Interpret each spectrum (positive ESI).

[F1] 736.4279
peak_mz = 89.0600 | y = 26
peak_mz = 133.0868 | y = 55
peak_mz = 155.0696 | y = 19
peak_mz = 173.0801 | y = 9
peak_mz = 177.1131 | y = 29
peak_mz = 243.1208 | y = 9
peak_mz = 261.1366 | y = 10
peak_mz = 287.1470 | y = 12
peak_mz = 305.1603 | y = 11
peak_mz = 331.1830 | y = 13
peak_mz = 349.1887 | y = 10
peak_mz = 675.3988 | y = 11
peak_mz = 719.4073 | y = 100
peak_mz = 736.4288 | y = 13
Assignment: Tentative composition C32H66NO17+. RT = 816 s.
Assigned peaks: 736.4288 precursor | 719.4073 C32H63O17+ | 349.1887 C16H29O8+ | 305.1603 C14H25O7+ | 261.1366 C15H19NO3+• | 177.1131 C8H17O4+ | 133.0868 C6H13O3+ | 89.0600 C4H9O2+

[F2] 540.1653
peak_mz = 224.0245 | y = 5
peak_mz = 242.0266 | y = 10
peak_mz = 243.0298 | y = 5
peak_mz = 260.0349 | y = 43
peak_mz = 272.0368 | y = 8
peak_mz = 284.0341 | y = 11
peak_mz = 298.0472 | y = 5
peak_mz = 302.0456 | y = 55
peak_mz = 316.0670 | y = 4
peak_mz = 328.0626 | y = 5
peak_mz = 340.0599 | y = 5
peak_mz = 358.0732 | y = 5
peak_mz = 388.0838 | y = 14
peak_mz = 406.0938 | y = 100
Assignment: Formula candidates: C26H31NNaO8S+, score 0.08. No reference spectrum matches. RT = 817 s

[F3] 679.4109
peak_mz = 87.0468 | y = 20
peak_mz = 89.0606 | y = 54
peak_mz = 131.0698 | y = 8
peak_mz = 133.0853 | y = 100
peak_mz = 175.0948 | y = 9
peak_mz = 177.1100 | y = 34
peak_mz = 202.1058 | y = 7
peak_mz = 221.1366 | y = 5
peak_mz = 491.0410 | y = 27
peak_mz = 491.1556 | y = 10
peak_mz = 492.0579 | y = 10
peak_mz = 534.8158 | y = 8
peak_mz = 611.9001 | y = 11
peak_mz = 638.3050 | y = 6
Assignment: Tentative composition C30H63O16+. This ion alone may not settle the call. RT = 817 s.
Assigned peaks: 133.0853 C6H13O3+ | 131.0698 C6H11O3+ | 89.0606 C4H9O2+

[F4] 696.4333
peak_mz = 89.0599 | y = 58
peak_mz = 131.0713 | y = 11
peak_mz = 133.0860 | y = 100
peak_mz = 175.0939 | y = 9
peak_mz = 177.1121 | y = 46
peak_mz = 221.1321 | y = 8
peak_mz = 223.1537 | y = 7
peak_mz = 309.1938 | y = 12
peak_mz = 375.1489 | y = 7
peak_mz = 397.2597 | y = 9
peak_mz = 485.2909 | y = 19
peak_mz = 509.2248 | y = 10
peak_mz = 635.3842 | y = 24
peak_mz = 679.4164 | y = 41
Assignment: [M+NH4]+ of C30H62O16, probably HO-PEG15-OH, OCCOCCOCCOCCOCCOCCOCCOCCOCCOCCOCCOCCOCCOCCOCCO. Likely class: Organooxygen compounds. RT = 817 s.
Assigned peaks: 679.4164 C30H63O16+ | 635.3842 C28H59O15+ (piece *OCCOCCOCCOCCOCCOCCOCCOCCOCCOCCOCCOCCOCCOCCO) | 309.1938 C14H29O7+ (piece *CCOCCOCCOCCOCCOCCOCCO) | 223.1537 C10H23O5+ (piece *CCOCCOCCOCCOCCO) | 221.1321 C17H17+ | 177.1121 C8H17O4+ (piece *CCOCCOCCOCCO) | 133.0860 C6H13O3+ (piece *CCOCCOCCO) | 131.0713 C6H11O3+ | 89.0599 C4H9O2+ (piece *CCOCCO)
Chance of each structure for C30H62O16 [M+NH4]+: HO-PEG15-OH, OCCOCCOCCOCCOCCOCCOCCOCCOCCOCCOCCOCCOCCOCCOCCO 0.72 | not listed 0.28

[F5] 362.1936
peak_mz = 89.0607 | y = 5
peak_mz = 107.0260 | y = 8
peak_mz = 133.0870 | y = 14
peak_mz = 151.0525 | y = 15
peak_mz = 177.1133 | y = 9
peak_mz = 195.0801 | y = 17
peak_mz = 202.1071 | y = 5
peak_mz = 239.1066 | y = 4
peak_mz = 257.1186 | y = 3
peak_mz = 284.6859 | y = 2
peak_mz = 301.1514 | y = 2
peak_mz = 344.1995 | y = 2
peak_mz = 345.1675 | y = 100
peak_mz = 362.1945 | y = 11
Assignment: Losses from the precursor: NH3 to 345.1675. Small ions: 133.0870 C6H13O3+, 89.0607 C4H9O2+. Formula candidates: C18H29NNaO5+, score 0.17. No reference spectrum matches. RT = 819 s

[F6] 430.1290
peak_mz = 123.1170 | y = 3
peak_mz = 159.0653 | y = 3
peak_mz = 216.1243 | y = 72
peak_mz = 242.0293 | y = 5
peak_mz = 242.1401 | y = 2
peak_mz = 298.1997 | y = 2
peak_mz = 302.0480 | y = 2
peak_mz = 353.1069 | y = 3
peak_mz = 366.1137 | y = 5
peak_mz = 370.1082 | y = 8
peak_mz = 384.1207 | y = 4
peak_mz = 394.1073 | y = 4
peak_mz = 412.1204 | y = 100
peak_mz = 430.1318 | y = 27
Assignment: Losses from the precursor: H2O to 412.1204. Formula candidates: C17H24N3O8S+, score 0.61. If right, neutral C17H23N3O8S, [M+H]+. Assuming C17H24N3O8S+: fragment formulas: 412.1204 C17H22N3O7S+, 370.1082 C15H20N3O6S+, 366.1137 C16H20N3O5S+, 242.0293 C9H8NO7+, 216.1243 C10H18NO4+. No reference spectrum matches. RT = 819 s

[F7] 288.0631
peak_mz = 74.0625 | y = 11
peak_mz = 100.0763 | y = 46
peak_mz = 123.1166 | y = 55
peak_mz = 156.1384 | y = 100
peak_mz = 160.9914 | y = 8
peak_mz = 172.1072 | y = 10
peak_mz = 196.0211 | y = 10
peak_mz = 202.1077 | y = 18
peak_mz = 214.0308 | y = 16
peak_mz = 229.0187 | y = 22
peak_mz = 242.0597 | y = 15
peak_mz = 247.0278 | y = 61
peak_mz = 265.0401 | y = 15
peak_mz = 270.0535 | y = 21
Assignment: Losses from the precursor: H2O to 270.0535, CH2O2 to 242.0597. No confident formula. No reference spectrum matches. RT = 820 s

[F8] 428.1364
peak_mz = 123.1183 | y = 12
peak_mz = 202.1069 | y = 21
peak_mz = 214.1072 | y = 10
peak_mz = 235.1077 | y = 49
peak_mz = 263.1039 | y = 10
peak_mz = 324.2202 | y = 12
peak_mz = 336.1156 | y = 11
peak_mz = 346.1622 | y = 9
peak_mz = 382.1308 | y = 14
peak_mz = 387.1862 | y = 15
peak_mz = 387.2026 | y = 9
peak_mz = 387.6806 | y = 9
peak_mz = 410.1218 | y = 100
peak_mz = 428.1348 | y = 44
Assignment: Losses from the precursor: CH2O2 to 382.1308. Small ions: 123.1183 C9H15+. No confident formula. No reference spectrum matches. RT = 820 s

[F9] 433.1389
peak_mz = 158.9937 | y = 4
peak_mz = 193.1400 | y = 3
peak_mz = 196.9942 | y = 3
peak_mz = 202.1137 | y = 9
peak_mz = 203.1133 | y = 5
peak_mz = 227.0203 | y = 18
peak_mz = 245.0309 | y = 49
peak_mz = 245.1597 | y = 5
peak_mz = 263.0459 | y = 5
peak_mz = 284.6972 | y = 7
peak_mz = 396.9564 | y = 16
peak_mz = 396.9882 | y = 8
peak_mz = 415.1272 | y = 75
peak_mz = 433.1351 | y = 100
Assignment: Formula candidates: C16H25N4O8S+, score 0.10. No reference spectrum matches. RT = 820 s

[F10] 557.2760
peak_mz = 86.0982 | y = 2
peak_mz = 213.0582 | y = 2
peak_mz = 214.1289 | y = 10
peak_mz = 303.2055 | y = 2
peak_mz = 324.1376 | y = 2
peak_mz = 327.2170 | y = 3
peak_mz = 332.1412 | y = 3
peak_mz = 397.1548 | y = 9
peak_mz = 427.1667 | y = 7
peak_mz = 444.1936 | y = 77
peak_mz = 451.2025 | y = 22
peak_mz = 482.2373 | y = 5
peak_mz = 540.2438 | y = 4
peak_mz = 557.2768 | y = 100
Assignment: Tentative composition C24H41N6O7S+. Likely class: Carboxylic acids and derivatives. RT = 820 s.
Assigned peaks: 557.2768 precursor | 482.2373 C23H36N3O6S+ | 451.2025 C21H31N4O5S+ | 427.1667 C18H27N4O6S+ | 397.1548 C17H25N4O5S+

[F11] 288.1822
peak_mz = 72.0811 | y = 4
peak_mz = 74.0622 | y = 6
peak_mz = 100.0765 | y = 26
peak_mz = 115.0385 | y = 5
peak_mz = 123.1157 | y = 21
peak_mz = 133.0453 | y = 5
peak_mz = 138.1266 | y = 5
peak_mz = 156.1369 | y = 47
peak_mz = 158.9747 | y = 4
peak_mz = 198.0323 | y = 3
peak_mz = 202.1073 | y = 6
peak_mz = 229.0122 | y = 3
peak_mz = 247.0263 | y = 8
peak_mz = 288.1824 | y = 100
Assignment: Ion formula C14H26NO5+; adduct and structure open. This scan alone may not settle the call. RT = 823 s

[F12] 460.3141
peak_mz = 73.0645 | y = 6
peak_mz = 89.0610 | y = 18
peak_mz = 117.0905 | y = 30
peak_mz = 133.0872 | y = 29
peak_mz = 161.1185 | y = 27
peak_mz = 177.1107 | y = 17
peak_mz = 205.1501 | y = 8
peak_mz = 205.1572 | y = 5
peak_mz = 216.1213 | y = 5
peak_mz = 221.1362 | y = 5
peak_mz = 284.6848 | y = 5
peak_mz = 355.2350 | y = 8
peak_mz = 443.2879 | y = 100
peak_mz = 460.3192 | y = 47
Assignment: Tentative composition C20H46NO10+. This scan alone may not settle the call. RT = 823 s.
Assigned peaks: 443.2879 C20H43O10+ | 355.2350 C16H35O8+ | 161.1185 C8H17O3+ | 133.0872 C6H13O3+ | 117.0905 C6H13O2+ | 89.0610 C4H9O2+ | 73.0645 C4H9O+
Chance of each structure for C20H42O10 [M+NH4]+: PEG-10EO, CCOCCOCCOCCOCCOCCOCCOCCOCCOCCO 0.26 | not listed 0.74

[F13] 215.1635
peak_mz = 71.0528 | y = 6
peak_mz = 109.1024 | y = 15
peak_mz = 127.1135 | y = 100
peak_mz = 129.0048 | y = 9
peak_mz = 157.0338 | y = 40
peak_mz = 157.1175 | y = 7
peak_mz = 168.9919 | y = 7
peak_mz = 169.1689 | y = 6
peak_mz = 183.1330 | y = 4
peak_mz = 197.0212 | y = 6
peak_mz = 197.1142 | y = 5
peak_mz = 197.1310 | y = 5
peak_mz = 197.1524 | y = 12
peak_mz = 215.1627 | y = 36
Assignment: Tentative composition C12H23O3+. This scan alone may not settle the call. RT = 825 s

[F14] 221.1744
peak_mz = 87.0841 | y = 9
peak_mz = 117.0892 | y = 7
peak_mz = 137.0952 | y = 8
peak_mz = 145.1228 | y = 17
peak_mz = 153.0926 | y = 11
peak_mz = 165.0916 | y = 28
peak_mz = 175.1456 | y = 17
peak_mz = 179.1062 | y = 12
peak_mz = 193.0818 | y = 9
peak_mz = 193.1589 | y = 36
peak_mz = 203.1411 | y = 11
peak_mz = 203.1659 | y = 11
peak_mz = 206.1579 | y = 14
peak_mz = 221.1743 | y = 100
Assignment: Tentative composition C11H25O4+. This spectrum alone may not be enough to confirm it. RT = 826 s

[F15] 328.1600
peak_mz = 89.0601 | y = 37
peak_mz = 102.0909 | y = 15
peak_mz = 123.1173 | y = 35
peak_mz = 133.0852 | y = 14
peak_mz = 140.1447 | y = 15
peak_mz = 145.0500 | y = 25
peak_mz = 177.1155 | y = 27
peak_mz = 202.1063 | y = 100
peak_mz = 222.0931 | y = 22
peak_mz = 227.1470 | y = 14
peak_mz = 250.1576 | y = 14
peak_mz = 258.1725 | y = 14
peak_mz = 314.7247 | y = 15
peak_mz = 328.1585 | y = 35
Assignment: Small ions: 140.1447 C9H18N+, 123.1173 C9H15+, 89.0601 C4H9O2+. Commonly read as 89.0601 (polyethylene glycol unit), though other structures fit. No confident formula. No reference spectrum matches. RT = 826 s

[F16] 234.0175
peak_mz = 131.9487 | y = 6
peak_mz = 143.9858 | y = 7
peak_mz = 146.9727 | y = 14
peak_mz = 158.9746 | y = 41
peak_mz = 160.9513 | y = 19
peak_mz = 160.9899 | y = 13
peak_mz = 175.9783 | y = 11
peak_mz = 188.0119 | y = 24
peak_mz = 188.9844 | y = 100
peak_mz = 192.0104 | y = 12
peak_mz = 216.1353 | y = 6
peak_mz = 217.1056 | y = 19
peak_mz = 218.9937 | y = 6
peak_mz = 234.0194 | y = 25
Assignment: Likely inorganic or metal-containing ion. RT = 827 s

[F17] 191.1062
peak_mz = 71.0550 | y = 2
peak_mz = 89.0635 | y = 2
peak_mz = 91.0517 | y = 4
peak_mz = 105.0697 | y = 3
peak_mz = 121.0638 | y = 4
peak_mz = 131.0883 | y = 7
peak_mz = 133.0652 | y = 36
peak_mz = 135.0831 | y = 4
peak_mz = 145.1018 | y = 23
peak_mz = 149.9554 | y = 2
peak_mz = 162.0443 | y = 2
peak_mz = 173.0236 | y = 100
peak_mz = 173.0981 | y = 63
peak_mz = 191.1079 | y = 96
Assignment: Ion formula C12H15O2+; adduct and structure open. This scan alone may not settle the call. RT = 830 s

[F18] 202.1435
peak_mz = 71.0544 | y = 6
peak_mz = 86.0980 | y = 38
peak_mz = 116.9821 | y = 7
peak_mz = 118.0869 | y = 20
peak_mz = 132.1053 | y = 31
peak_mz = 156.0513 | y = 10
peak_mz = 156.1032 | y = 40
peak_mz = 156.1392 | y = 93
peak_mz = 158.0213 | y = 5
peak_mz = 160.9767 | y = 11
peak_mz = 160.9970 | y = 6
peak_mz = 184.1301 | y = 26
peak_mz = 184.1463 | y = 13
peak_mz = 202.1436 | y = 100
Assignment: Ion C10H20NO3+, likely [M+H]+ of C10H19NO3; structure open. Likely class: Carboxylic acids and derivatives. This scan alone may not settle the call. RT = 831 s.
Assigned peaks: 202.1436 precursor | 156.1392 C9H18NO+ | 156.1032 C8H14NO2+ | 118.0869 C5H12NO2+ | 86.0980 C5H12N+

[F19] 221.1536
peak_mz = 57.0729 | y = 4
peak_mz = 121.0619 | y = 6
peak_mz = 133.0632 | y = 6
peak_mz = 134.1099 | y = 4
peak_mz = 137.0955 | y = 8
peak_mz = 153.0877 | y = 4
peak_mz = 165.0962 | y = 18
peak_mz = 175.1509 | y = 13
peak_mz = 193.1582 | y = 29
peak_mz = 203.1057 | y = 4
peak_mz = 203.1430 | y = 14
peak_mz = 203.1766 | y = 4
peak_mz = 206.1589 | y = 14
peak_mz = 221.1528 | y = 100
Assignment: Ion formula C14H21O2+; adduct and structure open. This scan alone may not settle the call. RT = 831 s

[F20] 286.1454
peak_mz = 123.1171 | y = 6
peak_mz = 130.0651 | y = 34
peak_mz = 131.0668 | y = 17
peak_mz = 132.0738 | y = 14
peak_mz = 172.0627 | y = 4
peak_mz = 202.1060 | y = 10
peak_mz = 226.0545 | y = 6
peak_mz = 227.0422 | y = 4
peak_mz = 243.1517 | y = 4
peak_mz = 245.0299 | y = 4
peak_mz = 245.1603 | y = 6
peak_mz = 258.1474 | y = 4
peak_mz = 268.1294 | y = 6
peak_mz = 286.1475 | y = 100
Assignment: Small ions: 123.1171 C9H15+. No confident formula. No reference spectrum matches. RT = 832 s

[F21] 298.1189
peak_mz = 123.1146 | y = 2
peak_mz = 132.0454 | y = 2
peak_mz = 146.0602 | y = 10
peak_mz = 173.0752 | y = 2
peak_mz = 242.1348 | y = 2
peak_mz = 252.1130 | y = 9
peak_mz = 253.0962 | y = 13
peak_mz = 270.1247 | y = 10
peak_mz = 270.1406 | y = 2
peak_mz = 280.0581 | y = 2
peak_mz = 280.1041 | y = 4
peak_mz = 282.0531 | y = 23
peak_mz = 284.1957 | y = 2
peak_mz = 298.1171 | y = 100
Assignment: Losses from the precursor: CO to 270.1247, CH2O2 to 252.1130. No confident formula. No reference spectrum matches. RT = 832 s

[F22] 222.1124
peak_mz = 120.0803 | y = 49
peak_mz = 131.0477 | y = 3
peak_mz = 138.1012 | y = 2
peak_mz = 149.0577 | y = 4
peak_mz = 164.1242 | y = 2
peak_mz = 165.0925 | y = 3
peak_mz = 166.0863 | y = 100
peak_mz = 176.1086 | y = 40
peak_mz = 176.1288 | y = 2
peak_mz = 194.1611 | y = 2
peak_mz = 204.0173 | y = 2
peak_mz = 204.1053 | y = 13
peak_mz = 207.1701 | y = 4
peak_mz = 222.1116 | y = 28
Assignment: [M+H]+ of C12H15NO3, probably 3-phenyl-2-(propanoylamino)propanoic acid, CCC(=O)NC(Cc1ccccc1)C(=O)O. Likely class: Carboxylic acids and derivatives. RT = 834 s.
Assigned peaks: 222.1116 precursor | 176.1086 C11H14NO+ | 166.0863 C9H12NO2+ (piece *NC(Cc1ccccc1)C(=O)O) | 120.0803 C8H10N+ phenylalanine immonium
Chance of each structure for C12H15NO3 [M+H]+: 3-phenyl-2-(propanoylamino)propanoic acid, CCC(=O)NC(Cc1ccccc1)C(=O)O 0.72 | not listed 0.28

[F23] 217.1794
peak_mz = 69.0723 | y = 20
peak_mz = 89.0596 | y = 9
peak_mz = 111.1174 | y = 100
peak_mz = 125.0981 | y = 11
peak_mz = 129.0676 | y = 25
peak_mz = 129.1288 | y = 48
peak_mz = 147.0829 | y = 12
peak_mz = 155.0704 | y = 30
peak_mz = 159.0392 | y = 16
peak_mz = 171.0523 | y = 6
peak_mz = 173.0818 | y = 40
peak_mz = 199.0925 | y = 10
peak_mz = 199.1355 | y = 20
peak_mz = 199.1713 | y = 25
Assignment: Ion C12H25O3+, likely [M+H]+ of C12H24O3; structure open. RT = 836 s

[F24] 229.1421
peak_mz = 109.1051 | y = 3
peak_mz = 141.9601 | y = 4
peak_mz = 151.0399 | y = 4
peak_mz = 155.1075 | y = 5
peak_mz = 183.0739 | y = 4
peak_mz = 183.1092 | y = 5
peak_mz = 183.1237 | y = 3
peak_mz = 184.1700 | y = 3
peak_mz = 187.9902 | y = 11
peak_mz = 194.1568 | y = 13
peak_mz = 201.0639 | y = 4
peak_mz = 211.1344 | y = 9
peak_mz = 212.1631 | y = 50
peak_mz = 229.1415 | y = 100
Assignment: Tentative composition C10H22NaO4+. This ion alone may not settle the call. RT = 837 s

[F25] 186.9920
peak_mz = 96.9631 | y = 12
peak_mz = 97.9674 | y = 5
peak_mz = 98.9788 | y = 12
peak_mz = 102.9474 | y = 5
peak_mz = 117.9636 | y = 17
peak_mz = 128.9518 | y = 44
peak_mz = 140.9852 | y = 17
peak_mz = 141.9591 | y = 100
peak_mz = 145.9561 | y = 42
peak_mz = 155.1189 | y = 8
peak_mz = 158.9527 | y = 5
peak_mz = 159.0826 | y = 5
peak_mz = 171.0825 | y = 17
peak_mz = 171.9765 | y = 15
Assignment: Likely inorganic or metal-containing ion. RT = 838 s

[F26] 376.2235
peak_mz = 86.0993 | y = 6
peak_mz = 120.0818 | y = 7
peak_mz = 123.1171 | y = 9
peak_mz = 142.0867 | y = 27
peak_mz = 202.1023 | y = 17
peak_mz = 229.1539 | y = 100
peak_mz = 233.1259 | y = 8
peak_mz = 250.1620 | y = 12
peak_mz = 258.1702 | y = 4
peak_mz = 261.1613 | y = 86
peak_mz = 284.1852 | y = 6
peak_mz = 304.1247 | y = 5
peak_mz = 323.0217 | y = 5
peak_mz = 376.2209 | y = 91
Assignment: Small ions: 123.1171 C9H15+, 120.0818 C8H10N+. Formula candidates: C20H30N3O4+, score 0.26. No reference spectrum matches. RT = 841 s

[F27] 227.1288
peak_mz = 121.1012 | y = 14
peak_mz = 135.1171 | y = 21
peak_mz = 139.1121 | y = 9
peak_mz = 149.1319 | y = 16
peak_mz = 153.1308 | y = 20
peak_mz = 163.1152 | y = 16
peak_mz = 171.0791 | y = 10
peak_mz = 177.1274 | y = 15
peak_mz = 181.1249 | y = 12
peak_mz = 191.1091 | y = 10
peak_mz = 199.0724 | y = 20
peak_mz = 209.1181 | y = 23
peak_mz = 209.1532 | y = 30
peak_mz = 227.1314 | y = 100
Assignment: Losses from the precursor: H2O to 209.1181, 2 H2O to 191.1091, CH2O2 to 181.1249. Small ions: 135.1171 C10H15+, 121.1012 C9H13+. No confident formula. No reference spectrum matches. RT = 841 s

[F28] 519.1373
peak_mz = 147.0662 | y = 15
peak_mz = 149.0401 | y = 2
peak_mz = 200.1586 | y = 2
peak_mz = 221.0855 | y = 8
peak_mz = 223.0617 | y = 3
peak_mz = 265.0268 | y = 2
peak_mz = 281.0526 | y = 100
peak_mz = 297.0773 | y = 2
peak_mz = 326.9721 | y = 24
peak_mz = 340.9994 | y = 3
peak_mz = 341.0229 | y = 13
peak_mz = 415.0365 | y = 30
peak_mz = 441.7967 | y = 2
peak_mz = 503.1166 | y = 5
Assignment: Likely siloxane background ion. RT = 842 s

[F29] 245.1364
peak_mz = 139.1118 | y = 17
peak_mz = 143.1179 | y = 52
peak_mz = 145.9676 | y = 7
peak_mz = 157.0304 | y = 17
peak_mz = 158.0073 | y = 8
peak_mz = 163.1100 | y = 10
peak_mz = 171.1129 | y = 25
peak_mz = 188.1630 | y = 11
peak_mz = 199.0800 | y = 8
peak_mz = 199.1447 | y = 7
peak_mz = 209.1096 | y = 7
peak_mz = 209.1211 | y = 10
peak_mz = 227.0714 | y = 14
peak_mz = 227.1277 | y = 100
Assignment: Losses from the precursor: H2O to 227.1277. No confident formula. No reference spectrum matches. RT = 843 s

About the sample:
Acquired on: TripleTOF 5600
Run details: run type: medium control; treatment: 5.13 M NaCl; material: culture medium; method: TripleTOF 5600+ positive, Phenyl-Hexyl nanoLC
Data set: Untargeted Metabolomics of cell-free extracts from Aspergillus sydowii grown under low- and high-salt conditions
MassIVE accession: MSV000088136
